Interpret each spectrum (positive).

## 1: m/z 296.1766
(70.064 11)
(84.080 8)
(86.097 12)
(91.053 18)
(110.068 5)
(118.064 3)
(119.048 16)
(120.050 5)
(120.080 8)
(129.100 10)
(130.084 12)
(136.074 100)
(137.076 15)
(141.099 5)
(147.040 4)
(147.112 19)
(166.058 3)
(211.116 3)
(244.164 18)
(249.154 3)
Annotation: Small ions: 147.112 C6H15N2O2+, 86.097 C5H12N+, 84.080 C5H10N+, 70.064 C4H8N+. RT 1.2 min.

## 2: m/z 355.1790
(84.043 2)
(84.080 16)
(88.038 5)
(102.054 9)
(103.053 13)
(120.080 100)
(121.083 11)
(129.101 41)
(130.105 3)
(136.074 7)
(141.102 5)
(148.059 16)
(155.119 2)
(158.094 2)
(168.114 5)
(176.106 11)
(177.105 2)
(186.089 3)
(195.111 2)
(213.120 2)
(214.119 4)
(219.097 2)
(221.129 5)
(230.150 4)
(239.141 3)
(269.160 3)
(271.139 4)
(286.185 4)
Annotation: Small ions: 102.054 C4H8NO2+, 84.080 C5H10N+. Often a marker: 84.080 (lysine or pipecolate immonium); isomers are possible. RT 0.6 min.

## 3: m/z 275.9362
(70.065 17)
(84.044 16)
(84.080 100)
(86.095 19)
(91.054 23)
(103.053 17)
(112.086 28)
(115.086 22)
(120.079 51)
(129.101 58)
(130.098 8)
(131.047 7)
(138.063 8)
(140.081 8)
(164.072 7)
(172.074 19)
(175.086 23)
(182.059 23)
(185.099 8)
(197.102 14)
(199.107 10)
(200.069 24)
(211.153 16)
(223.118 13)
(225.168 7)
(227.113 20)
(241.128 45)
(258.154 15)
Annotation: Small ions: 70.065 C4H8N+. Often a marker: 70.065 (proline immonium); isomers are possible. RT 0.9 min.

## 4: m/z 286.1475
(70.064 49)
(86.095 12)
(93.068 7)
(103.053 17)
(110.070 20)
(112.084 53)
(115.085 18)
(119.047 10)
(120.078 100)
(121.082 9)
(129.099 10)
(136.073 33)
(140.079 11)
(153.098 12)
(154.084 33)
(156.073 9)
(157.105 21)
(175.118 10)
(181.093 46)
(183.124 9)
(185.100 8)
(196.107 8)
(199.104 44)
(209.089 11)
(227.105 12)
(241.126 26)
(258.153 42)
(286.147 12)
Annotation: No confident match or formula. RT 1.5 min.

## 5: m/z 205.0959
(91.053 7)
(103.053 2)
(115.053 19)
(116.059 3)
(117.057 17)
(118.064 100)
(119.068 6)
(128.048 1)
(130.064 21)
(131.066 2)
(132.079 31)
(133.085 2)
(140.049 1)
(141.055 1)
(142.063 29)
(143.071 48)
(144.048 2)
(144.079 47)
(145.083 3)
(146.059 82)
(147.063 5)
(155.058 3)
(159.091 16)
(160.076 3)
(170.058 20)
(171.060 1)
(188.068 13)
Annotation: Losses from the precursor: NH3 to 188.068, H2O + NH3 to 170.058, C2H5NO2 to 130.064. Small ions: 143.071 C7H11O3+. RT 1.0 min.

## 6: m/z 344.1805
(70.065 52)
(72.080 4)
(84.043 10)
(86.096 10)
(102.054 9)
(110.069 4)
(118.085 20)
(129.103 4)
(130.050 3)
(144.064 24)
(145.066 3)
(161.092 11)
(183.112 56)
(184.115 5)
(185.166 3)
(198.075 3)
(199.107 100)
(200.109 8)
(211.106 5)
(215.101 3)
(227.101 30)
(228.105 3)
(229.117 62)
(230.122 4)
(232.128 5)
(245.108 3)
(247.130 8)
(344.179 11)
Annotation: Small ions: 161.092 C6H13N2O3+, 86.096 C5H12N+, 70.065 C4H8N+. Often a marker: 70.065 (proline immonium); isomers are possible. RT 0.8 min.

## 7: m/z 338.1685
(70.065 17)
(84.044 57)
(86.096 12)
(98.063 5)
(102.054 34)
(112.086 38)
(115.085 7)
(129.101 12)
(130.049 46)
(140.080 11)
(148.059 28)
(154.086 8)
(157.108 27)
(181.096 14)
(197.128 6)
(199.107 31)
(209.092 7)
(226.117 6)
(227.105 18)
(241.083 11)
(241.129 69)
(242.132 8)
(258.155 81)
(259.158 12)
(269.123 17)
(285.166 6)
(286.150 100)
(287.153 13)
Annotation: Small ions: 86.096 C5H12N+, 70.065 C4H8N+. Often a marker: 70.065 (proline immonium); isomers are possible. RT 0.6 min.

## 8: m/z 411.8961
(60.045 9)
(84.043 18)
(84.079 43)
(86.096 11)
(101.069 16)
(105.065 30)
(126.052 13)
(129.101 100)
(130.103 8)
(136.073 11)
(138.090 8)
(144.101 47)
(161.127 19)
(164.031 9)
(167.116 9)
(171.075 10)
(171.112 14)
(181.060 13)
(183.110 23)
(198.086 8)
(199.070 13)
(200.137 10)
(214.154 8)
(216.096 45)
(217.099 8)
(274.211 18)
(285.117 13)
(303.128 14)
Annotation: Small ions: 86.096 C5H12N+, 60.045 C2H6NO+. RT 1.0 min.

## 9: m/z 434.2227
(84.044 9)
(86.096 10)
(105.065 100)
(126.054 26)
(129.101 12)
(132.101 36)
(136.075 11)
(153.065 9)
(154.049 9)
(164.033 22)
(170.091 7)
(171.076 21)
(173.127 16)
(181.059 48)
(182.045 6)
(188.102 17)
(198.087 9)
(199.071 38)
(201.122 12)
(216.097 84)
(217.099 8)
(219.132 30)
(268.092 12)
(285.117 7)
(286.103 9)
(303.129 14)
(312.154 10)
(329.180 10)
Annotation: Small ions: 105.065 C3H9N2O2+, 86.096 C5H12N+. RT 0.8 min.

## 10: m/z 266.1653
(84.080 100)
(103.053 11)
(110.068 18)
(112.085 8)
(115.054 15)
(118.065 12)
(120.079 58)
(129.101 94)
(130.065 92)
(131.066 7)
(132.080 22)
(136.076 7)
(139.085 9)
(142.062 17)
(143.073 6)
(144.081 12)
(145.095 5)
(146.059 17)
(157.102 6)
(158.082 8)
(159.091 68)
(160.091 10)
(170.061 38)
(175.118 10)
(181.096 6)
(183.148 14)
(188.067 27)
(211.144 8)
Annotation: Small ions: 157.102 C12H13+, 144.081 C10H10N+, 118.065 C8H8N+, 115.054 C9H7+. RT 0.8 min.

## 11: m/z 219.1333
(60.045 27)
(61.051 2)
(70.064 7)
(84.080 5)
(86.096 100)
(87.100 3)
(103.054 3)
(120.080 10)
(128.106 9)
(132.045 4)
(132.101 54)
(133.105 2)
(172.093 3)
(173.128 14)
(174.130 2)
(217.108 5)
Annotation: [M+H]+ of C9H18N2O4; probably Serylleucine, CC(C)CC(NC(=O)C(N)CO)C(=O)O or a near isomer. Class: Carboxylic acids and derivatives. Estimated probability 0.76. RT 0.6 min.
Annotated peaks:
- 173.128 C8H17N2O2+
- 86.096 C5H12N+
- 84.080 C5H10N+
- 60.045 C2H6NO+
Ranked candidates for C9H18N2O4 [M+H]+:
- 0.48 Serylleucine, CC(C)CC(NC(=O)C(N)CO)C(=O)O
- 0.52 none of these

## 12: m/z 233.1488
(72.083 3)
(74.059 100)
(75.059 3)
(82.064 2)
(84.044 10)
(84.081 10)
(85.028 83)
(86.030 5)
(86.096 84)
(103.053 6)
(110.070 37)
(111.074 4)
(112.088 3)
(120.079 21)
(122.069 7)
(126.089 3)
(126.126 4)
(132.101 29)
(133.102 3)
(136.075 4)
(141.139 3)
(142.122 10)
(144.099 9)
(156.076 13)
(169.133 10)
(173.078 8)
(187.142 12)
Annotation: Losses from the precursor: CH2O2 to 187.142, CH2O2 + H2O to 169.133. Small ions: 86.096 C5H12N+, 84.081 C5H10N+, 74.059 C3H8NO+. Often a marker: 86.096 (leucine or isoleucine immonium); isomers are possible. RT 0.7 min.

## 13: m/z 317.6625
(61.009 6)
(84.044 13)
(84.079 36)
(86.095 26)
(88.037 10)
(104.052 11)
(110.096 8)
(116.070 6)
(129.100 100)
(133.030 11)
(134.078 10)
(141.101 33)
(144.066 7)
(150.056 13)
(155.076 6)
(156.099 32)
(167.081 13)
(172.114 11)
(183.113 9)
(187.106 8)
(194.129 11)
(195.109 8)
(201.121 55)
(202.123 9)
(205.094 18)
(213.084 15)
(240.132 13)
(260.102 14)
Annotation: Small ions: 116.070 C5H10NO2+, 84.044 C4H6NO+. RT 1.3 min.

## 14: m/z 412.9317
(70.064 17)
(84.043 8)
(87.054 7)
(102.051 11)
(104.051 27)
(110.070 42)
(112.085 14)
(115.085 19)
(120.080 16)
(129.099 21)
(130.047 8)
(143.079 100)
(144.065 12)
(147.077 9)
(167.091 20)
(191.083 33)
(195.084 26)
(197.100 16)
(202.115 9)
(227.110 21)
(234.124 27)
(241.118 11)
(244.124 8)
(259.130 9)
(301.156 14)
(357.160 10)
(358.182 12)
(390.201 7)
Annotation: Small ions: 147.077 C5H11N2O3+, 104.051 C7H6N+. RT 1.4 min.

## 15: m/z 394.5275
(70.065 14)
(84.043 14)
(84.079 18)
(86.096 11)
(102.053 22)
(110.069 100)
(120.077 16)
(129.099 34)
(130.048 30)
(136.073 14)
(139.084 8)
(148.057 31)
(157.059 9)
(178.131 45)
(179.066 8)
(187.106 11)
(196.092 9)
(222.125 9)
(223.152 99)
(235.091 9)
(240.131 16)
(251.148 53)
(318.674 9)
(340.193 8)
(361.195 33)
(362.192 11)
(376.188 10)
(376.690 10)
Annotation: Small ions: 86.096 C5H12N+, 70.065 C4H8N+. RT 1.6 min.

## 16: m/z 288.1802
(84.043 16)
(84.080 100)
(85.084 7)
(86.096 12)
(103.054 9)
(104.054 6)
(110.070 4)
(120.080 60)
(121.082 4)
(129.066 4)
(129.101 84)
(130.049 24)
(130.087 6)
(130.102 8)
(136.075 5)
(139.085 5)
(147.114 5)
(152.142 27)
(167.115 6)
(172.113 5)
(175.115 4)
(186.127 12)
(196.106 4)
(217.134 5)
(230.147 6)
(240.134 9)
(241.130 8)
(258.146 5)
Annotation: Small ions: 130.087 C6H12NO2+, 86.096 C5H12N+, 84.080 C5H10N+. Often a marker: 84.080 (lysine or pipecolate immonium); isomers are possible. RT 0.7 min.

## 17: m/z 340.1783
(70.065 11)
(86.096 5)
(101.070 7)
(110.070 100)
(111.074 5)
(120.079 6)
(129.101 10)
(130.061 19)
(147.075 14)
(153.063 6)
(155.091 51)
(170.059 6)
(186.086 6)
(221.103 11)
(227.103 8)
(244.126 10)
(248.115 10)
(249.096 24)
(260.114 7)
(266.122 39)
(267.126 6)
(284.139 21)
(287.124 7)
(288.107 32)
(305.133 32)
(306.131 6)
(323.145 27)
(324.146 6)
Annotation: Small ions: 86.096 C5H12N+, 70.065 C4H8N+. RT 1.0 min.

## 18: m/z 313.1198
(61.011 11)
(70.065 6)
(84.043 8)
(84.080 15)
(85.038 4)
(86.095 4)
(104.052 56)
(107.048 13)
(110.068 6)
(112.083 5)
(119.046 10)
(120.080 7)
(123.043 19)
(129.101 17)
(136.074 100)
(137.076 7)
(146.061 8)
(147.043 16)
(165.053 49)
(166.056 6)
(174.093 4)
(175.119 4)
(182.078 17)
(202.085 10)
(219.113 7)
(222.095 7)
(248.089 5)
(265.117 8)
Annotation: Small ions: 84.080 C5H10N+, 70.065 C4H8N+. RT 0.9 min.

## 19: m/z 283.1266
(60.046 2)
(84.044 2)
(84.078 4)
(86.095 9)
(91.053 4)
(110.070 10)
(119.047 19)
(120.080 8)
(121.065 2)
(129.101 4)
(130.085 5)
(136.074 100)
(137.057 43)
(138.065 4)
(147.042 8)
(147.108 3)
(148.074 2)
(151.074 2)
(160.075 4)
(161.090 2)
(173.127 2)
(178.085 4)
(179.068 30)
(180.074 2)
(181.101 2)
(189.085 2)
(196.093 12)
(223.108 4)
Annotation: [M+Na]+ of C11H20N2O5; a weak lead is gamma-Glutamylleucine, CC(C)CC(NC(=O)CCC(N)C(=O)O)C(=O)O or something close to it. Another ion of the same compound would help confirm this. Estimated probability 0.57. RT 1.1 min.
Annotated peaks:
- 223.108 C11H15N2O3+
- 179.068 C8H12NaO3+
- 178.085 C8H13NNaO2+
- 147.042 C7H8NaO2+
- 137.057 C6H10NaO2+
- 136.074 C6H11NNaO+
- 119.047 C6H8NaO+

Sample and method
Organism: Mus musculus
Mass spectrometer: impact
Method: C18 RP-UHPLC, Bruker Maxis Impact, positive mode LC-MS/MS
